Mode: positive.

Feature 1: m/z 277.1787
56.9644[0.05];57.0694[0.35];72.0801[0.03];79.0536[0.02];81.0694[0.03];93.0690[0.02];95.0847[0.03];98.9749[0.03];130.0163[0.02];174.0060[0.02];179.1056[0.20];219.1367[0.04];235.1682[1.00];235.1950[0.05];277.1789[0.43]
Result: [M+H]+ of C17H24O3; a weak lead is (2,6-ditert-butyl-4-formylphenyl) acetate, CC(=O)Oc1c(C(C)(C)C)cc(C=O)cc1C(C)(C)C or something close to it. It comes off at 1.6 min.
Chance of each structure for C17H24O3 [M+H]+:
  29% (2,6-ditert-butyl-4-formylphenyl) acetate, CC(=O)Oc1c(C(C)(C)C)cc(C=O)cc1C(C)(C)C
  5% (2,4-ditert-butyl-6-formylphenyl) acetate, CC(=O)Oc1c(C=O)cc(C(C)(C)C)cc1C(C)(C)C
  3% (3,6-ditert-butyl-2-formylphenyl) acetate, CC(=O)Oc1c(C(C)(C)C)ccc(C(C)(C)C)c1C=O
  3% CC(=O)OC=C1C=C(C(C)(C)C)C(=O)C(C(C)(C)C)=C1
  60% none of these
Peak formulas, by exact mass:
  277.1789: C17H25O3+ precursor
  235.1682: C15H23O2+
  219.1367: C14H19O2+
  179.1056: C11H15O2+
  57.0694: C4H9+

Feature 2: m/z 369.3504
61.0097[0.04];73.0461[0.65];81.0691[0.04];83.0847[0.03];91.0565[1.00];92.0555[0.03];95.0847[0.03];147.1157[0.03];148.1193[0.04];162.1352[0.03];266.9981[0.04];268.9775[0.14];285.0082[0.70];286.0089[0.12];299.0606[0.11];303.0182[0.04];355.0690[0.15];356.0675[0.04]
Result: Likely siloxane background ion. It comes off at 1.6 min.

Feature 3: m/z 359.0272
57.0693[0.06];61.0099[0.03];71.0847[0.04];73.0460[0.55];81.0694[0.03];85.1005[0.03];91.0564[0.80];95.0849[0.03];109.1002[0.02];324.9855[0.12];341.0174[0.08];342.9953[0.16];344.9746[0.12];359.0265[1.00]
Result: Low-mass fragments fit 71.0847 C5H11+, 57.0693 C4H9+. No formula scored well. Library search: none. It comes off at 1.6 min.

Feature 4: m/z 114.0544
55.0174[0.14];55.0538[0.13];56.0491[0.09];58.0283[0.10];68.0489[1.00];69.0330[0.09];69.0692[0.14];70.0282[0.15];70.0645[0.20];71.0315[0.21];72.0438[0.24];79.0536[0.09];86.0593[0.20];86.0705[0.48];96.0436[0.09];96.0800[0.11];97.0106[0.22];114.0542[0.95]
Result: C5H8NO2+; most likely C5H7NO2 as [M+H]+. No structure assigned. It comes off at 1.6 min.
Peak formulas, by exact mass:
  114.0542: C5H8NO2+ precursor
  96.0436: C5H6NO+
  86.0593: C4H8NO+
  72.0438: C3H6NO+
  70.0645: C4H8N+
  70.0282: C3H4NO+
  69.0330: C4H5O+
  68.0489: C4H6N+
  58.0283: C2H4NO+
  56.0491: C3H6N+
  55.0538: C4H7+
  55.0174: C3H3O+

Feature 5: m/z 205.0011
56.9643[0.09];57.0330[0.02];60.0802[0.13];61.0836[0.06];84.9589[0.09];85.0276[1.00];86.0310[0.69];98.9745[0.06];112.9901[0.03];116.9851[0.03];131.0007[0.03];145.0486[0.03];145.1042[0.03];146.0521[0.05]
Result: Reads as calcium adduct ion (CaC5H9O6+). This scan alone may not settle the call. It comes off at 1.6 min.

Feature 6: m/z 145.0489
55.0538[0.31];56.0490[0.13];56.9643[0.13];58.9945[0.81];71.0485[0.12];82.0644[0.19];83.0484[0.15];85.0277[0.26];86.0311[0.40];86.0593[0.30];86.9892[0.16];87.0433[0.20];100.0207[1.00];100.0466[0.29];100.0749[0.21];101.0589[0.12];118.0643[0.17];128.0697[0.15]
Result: Precursor loses CO2 to 101.0589, C2H4O2 to 85.0277, C2H2O3 to 71.0485. Low-mass fragments fit 101.0589 C5H9O2+, 87.0433 C4H7O2+, 85.0277 C4H5O2+, 83.0484 C5H7O+, 82.0644 C5H8N+, 71.0485 C4H7O+, 55.0538 C4H7+. No formula scored well. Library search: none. It comes off at 1.6 min.

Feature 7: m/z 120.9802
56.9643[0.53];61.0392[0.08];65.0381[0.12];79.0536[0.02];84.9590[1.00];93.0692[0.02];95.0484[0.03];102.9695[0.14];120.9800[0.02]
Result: Reads as calcium adduct ion (CaCH5O4+). It comes off at 1.6 min.

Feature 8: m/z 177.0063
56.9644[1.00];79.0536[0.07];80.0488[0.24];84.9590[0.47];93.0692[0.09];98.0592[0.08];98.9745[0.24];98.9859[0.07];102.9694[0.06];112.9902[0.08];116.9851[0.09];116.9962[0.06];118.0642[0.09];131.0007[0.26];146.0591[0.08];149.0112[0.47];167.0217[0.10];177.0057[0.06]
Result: Reads as calcium adduct ion (CaC4H9O5+). It comes off at 1.6 min.

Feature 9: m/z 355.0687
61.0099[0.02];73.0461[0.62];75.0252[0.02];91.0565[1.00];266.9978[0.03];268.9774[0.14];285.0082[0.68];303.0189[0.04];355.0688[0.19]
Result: Likely siloxane background ion. It comes off at 1.7 min.

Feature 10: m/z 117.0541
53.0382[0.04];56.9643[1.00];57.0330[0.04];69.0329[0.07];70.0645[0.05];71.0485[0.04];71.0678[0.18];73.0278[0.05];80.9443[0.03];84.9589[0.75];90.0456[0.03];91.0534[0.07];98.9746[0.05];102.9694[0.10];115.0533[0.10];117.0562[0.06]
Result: Best ion formula, uncertain: C5H9O3+. The call may need more than this one scan. Much of the strong signal is not assigned to this ion. It comes off at 1.7 min.

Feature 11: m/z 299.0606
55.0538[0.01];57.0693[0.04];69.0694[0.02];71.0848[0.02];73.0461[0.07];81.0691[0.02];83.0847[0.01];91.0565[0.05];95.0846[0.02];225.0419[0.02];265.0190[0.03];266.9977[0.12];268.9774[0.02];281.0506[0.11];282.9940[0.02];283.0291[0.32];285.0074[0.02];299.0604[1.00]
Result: Low-mass fragments fit 95.0846 C7H11+, 71.0848 C5H11+, 69.0694 C5H9+, 57.0693 C4H9+. No formula scored well. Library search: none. It comes off at 1.7 min.

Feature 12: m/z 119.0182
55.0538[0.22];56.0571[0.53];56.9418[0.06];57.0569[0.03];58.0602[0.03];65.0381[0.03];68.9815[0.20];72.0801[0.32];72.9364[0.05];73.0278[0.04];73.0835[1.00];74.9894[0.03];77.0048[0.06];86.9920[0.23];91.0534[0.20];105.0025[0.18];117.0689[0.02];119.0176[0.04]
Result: Reads as magnesium adduct ion (MgC2H7O4+). It comes off at 1.7 min.

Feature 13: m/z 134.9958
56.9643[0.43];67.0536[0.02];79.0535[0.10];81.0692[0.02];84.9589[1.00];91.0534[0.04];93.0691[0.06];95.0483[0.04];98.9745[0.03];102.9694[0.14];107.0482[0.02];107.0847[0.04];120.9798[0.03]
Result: Reads as calcium adduct ion (CaC2H7O4+). It comes off at 1.7 min.

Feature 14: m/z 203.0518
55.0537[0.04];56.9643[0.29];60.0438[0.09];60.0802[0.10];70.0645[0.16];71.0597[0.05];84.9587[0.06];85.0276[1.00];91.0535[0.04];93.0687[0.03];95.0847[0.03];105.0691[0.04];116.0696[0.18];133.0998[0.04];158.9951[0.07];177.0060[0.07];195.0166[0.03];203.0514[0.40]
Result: Low-mass fragments fit 60.0438 C2H6NO+. No formula scored well. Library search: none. It comes off at 1.7 min.

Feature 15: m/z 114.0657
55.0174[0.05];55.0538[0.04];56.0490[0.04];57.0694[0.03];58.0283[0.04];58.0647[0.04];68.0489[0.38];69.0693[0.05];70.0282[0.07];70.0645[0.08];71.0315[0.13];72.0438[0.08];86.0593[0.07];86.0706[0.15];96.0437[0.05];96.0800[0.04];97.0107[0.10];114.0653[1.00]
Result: C4H8N3O+; most likely C4H7N3O as [M+H]+. No structure assigned. It comes off at 1.7 min.

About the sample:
Organism: Homo sapiens
MS platform: Orbitrap Fusion Lumos
Extract: cold ethanol protein precipitation
Material: plasma (NIST RM 8231 suite)
Method: C18 HSS T3, positive mode
Group: suite 1 material A
Dataset: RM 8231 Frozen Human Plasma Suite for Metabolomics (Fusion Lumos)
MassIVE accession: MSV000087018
